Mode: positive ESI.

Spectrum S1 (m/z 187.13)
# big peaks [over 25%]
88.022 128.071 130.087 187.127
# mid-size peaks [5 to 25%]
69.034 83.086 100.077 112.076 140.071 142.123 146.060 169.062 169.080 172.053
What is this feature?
Formula: undetermined. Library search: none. Eluted at 5.9 min.

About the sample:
Sample origin: Flavobacterium_sp
Instrument: Q Exactive
Preparation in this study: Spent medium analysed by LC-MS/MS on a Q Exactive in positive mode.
Strain: URHB0058
Method: Q Exactive, positive mode, LC-MS/MS
Treatment: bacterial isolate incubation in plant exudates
Material: spent medium
Dataset: Avena isolates exudates uptake
Tags: Avena, isolates, exudates, uptake
MassIVE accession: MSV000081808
